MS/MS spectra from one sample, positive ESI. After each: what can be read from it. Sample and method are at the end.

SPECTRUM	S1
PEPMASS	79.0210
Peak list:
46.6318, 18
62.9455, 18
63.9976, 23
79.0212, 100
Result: Ion formula C2H7OS+; adduct and structure open. A better scan would help confirm this. tR 12.9 min. Energy setting: 50.

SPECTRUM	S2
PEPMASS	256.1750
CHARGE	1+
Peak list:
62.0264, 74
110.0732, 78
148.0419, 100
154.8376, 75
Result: Best ion formula, uncertain: C10H26NO6+. Another ion of the same compound would help confirm this. Much of the strong signal is not assigned to this ion. tR 12.9 min. Energy setting: 50.

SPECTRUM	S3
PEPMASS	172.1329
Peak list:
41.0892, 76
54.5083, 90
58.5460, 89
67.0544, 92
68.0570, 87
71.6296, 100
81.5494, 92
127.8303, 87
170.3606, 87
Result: Ion formula C9H18NO2+; adduct and structure open. Much of the strong signal is not assigned to this ion. tR 12.9 min. Energy setting: 50.

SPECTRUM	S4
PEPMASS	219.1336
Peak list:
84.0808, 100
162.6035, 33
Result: Ion formula C9H19N2O4+; adduct and structure open. A better scan would help confirm this. Estimated probability 0.97. tR 12.9 min. Energy setting: 50.
Assigned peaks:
- 84.0808: C5H10N+

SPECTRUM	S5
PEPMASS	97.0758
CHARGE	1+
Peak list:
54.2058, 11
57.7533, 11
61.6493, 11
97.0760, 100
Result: Ion formula C5H9N2+; adduct and structure open. A better scan would help confirm this. tR 12.9 min. Energy setting: 50.

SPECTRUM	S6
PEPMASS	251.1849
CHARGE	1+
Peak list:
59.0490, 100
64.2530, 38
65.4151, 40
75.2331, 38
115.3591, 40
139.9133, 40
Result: Best ion formula, uncertain: C12H27O5+. A better scan would help confirm this. Much of the strong signal is not assigned to this ion. tR 12.9 min. Energy setting: 50.

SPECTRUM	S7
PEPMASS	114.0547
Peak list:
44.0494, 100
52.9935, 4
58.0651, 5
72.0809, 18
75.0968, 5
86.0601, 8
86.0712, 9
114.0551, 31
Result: Ion formula C5H8NO2+; adduct and structure open. Estimated probability 1.00. The spectrum may be mixed. tR 12.9 min. Energy setting: 50.
Chance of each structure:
- N-acetylalanine, CC(=O)NC(C)C(=O)O as [M+H-H2O]+ (0.27)
- 1-methylpyrrole-2,4-diol, Cn1cc(O)cc1O as [M+H]+ (0.04)
- not listed (0.69)
Assigned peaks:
- 114.0551: C5H8NO2+ precursor
- 86.0601: C4H8NO+ loss of CO
- 58.0651: C3H8N+ loss of C2O2
- 44.0494: C2H6N+ loss of C3H2O2

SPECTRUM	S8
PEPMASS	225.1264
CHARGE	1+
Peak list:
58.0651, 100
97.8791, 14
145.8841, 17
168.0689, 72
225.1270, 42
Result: Likely formula C8H20N2O3S ([M+H]+, ion C8H21N2O3S+). Estimated probability 0.72. tR 12.9 min. Energy setting: 50.
Assigned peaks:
- 225.1270: C8H21N2O3S+ precursor
- 168.0689: C5H14NO3S+ loss of C3H7N
- 58.0651: C3H8N+

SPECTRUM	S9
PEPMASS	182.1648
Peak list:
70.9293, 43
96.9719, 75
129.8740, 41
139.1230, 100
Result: Best ion formula, uncertain: C10H20N3+. Much of the strong signal is not assigned to this ion. The spectrum may be mixed. tR 12.9 min. Energy setting: 50.

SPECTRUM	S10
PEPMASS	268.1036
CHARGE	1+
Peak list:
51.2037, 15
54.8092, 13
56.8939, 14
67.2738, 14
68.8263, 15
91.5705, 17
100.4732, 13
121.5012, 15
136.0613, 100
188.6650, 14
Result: Ion formula C10H14N5O4+; adduct and structure open. A better scan would help confirm this. Much of the strong signal is not assigned to this ion. tR 12.9 min. Energy setting: 50.

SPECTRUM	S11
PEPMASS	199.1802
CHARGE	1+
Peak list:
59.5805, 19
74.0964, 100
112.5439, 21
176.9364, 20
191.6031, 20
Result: Likely formula C11H22N2O ([M+H]+, ion C11H23N2O+). A better scan would help confirm this. Estimated probability 0.89. tR 12.9 min. Energy setting: 50.
Chance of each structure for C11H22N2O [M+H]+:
- 3-cyclohexyl-1,1-diethylurea, CCN(CC)C(=O)NC1CCCCC1 (0.18)
- not listed (0.82)
Assigned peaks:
- 74.0964: C4H12N+

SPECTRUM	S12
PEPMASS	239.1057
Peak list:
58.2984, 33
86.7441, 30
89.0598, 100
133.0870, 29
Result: Likely formula C8H18N2O4S ([M+H]+, ion C8H19N2O4S+). A better scan would help confirm this. Estimated probability 0.77. The spectrum may be mixed. tR 12.9 min. Energy setting: 50.
Chance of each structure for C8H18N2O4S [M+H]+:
- 4-(2-Hydroxyethyl)-1-piperazineethanesulfonic acid, O=S(=O)(O)CCN1CCN(CCO)CC1 (0.25)
- not listed (0.75)
Assigned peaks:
- 89.0598: C4H9O2+

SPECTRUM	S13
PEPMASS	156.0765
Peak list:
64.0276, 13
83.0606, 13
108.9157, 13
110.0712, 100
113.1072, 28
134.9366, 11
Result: Likely formula C6H9N3O2 ([M+H]+, ion C6H10N3O2+). A better scan would help confirm this. Estimated probability 0.79. The spectrum may be mixed. tR 12.9 min. Energy setting: 50.
Chance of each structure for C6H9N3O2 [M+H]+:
- histidine, NC(Cc1c[nH]cn1)C(=O)O (0.34)
- not listed (0.66)
Assigned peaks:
- 110.0712: C5H8N3+ loss of CH2O2
- 83.0606: C4H7N2+ loss of C2H3NO2

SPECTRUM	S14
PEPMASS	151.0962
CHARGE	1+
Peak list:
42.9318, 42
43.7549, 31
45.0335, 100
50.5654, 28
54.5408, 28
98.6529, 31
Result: Ion formula C6H15O4+; adduct and structure open. Much of the strong signal is not assigned to this ion. tR 12.9 min. Energy setting: 50.

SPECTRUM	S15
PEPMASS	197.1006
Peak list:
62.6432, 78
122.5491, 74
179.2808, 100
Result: Ion formula C6H14N4NaO2+; adduct and structure open. A better scan would help confirm this. Much of the strong signal is not assigned to this ion. tR 12.9 min. Energy setting: 50.

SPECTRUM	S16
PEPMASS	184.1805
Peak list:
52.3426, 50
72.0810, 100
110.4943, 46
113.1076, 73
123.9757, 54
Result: Likely formula C10H21N3 ([M+H]+, ion C10H22N3+). Estimated probability 0.78. tR 12.9 min. Energy setting: 50.
Assigned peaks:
- 113.1076: C6H13N2+ loss of C4H9N
- 72.0810: C4H10N+

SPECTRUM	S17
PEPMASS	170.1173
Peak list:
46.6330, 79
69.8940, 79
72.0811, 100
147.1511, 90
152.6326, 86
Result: Likely formula C9H15NO2 ([M+H]+, ion C9H16NO2+). Much of the strong signal is not assigned to this ion. tR 12.9 min. Energy setting: 50.

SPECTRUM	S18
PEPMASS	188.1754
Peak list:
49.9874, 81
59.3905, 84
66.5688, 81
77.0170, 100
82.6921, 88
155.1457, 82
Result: Ion formula C9H22N3O+; adduct and structure open. A better scan would help confirm this. Much of the strong signal is not assigned to this ion. The spectrum may be mixed. tR 12.9 min. Energy setting: 50.

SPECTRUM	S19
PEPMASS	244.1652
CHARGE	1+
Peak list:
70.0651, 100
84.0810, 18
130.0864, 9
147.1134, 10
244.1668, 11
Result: Tentatively Lysylproline, NCCCCC(N)C(=O)N1CCCC1C(=O)O or a related isomer (C11H21N3O3, [M+H]+). Estimated probability 0.50. tR 12.9 min. Energy setting: 50.
Chance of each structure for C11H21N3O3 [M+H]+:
- Lysylproline, NCCCCC(N)C(=O)N1CCCC1C(=O)O (0.17)
- prolyllysine, NCCCCC(NC(=O)C1CCCN1)C(=O)O (0.14)
- not listed (0.69)
Assigned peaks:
- 244.1668: C11H22N3O3+ precursor
- 147.1134: C6H15N2O2+ loss of C5H7NO
- 130.0864: C6H12NO2+
- 84.0810: C5H10N+
- 70.0651: C4H8N+

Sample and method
MS platform: Thermo Orbitrap Exploris 240
Run type: pooled QC
Run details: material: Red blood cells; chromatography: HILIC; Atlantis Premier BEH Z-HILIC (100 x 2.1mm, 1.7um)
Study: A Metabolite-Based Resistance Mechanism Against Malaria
